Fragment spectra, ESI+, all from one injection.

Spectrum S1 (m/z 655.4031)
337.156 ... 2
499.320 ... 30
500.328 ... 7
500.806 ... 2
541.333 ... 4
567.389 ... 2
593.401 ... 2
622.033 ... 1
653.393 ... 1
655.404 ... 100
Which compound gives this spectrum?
Formula candidates: C35H60O9P+ (score 0.14, explains 79%). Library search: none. RT = 3.0 min

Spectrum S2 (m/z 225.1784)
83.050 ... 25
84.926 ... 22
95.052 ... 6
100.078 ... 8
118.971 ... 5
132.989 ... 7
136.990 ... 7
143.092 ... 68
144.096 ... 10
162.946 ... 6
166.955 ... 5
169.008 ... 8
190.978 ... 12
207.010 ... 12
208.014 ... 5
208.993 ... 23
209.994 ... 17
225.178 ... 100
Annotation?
No confident formula. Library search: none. RT = 3.2 min

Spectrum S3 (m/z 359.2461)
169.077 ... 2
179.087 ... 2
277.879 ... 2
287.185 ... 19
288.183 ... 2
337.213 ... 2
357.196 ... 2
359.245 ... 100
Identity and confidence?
Formula candidates: C19H35O6+ (score 0.27, explains 45%). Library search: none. RT = 5.4 min

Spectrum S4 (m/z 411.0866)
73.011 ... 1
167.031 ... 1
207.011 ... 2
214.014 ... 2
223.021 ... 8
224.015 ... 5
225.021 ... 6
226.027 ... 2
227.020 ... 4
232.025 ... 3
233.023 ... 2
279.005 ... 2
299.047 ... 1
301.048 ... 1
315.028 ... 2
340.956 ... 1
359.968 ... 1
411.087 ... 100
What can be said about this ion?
Formula candidates: C21H19N2O3S2+ (score 0.09, explains 88%). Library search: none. RT = 5.6 min

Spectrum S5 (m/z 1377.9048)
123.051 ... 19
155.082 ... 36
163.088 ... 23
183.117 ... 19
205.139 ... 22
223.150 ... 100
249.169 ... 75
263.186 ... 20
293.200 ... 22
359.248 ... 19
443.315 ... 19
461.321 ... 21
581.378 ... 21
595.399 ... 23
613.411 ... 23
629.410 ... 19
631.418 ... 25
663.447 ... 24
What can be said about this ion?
Tentative composition C74H130NaO21+. This ion alone may not settle the call. RT = 6.2 min

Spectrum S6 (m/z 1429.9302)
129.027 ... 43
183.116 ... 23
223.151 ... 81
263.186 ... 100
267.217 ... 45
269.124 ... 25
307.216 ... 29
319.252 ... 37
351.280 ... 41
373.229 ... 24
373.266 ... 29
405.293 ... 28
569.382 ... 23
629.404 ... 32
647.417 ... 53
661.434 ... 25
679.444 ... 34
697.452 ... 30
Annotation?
Tentative composition C78H134NaO21+. This ion alone may not settle the call. Some main peaks are unassigned, so the spectrum may be mixed. RT = 6.8 min

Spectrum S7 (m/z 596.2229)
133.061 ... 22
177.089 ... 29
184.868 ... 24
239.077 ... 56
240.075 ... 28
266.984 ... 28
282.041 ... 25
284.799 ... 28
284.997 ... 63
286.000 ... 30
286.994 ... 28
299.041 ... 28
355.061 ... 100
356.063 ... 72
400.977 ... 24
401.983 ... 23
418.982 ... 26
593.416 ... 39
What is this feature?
No confident formula. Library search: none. RT = 8.2 min

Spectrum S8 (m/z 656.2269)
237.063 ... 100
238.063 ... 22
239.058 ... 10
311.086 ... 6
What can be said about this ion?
Formula candidates: C29H38NO16+ (score 0.15, explains 88%). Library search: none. RT = 9.5 min

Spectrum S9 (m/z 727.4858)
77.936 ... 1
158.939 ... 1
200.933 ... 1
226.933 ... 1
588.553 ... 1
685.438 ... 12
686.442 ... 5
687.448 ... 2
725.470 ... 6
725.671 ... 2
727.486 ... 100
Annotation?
Formula candidates: C38H74NaO7P2+ (score 0.11, explains 79%). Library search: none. RT = 11.4 min

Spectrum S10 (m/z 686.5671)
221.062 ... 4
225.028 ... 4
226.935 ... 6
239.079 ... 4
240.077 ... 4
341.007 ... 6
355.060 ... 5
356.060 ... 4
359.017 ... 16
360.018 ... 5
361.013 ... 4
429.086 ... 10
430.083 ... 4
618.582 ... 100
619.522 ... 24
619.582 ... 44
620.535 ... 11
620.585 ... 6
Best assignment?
Likely inorganic or metal-containing ion. Confidence 0.80. RT = 12.0 min

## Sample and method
Species: Rivulariaceae (cyanobacteria)
Instrument: maXis
Preparation in this study: Cyanobacteria extracts and SPE fractions; UltiMate 3000 UPLC, Kinetex 1.7 um C18 column (50x2.1 mm), maXis Impact HD Q-TOF, ESI.
Method: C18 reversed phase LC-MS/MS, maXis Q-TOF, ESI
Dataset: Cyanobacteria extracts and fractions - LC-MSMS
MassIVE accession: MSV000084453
